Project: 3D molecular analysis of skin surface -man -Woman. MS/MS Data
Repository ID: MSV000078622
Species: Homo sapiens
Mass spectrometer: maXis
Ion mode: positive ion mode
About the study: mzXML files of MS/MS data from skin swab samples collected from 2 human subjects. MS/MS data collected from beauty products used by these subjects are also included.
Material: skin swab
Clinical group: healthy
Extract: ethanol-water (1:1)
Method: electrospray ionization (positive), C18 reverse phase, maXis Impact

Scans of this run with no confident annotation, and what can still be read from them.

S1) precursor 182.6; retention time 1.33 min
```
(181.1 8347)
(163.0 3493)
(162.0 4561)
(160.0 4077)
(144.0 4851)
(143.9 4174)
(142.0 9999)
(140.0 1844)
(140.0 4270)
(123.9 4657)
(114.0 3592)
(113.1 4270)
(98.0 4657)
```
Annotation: Reads as inorganic or metal-containing ion.

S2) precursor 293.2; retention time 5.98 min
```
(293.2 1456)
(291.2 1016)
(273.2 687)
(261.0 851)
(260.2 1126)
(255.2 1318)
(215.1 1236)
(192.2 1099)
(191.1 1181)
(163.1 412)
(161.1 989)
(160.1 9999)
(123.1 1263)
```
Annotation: Ion formula probably C18H29O3+. This scan alone may not settle the call.

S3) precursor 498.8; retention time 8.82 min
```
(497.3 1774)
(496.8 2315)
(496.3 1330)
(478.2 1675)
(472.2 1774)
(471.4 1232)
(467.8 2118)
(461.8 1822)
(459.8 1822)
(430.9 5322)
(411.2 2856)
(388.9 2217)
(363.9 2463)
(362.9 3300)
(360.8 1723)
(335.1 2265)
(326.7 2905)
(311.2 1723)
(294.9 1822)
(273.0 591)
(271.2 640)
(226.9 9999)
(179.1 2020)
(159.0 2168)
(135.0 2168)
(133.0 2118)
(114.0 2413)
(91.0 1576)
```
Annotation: Reads as inorganic or metal-containing ion.

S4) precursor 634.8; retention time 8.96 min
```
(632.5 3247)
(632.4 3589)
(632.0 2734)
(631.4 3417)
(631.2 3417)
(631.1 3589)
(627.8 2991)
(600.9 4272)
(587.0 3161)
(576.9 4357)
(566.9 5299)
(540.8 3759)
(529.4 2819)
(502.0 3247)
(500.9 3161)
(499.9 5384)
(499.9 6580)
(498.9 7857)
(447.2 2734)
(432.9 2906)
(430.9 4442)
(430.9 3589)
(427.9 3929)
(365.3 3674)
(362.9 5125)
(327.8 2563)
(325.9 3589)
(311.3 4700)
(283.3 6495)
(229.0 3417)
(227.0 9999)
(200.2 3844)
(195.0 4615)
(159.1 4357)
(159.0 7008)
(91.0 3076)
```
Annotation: Reads as inorganic or metal-containing ion.

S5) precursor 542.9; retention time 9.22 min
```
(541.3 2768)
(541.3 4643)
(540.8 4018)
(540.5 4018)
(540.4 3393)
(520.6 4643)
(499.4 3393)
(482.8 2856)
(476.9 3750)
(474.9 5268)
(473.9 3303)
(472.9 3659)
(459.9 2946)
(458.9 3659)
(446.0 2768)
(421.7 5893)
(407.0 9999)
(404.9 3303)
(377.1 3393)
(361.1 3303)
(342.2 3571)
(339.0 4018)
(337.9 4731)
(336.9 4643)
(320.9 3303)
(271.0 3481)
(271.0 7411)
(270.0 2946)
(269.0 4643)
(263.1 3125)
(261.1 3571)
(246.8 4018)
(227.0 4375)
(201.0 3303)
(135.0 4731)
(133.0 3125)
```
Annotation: Reads as inorganic or metal-containing ion.

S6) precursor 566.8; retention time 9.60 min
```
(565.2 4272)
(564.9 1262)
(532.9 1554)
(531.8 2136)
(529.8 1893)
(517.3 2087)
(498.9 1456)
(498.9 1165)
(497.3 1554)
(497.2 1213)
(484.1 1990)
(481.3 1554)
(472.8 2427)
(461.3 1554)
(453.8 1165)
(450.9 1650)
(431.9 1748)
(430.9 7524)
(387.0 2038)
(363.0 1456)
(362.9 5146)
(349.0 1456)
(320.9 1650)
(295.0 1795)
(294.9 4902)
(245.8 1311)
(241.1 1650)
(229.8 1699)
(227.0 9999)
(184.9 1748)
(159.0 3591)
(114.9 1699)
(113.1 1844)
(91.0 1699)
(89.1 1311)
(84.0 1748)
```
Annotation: Reads as inorganic or metal-containing ion.

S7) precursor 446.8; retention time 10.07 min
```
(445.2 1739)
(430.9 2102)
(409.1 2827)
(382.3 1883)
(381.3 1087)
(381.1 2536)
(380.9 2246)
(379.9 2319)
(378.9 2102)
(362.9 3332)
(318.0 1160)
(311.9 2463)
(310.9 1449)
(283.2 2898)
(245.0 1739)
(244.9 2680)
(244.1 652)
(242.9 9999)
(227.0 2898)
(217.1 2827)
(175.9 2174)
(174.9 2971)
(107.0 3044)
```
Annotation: Reads as inorganic or metal-containing ion.

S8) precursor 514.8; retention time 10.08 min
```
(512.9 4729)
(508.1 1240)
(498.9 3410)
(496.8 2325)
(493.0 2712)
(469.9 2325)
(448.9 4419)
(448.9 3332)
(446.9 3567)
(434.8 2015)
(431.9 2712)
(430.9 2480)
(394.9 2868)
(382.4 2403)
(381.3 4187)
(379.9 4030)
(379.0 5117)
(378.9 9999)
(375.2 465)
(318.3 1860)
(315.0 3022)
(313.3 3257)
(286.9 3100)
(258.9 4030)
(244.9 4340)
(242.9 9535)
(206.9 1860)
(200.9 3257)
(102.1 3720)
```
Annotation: Reads as inorganic or metal-containing ion.
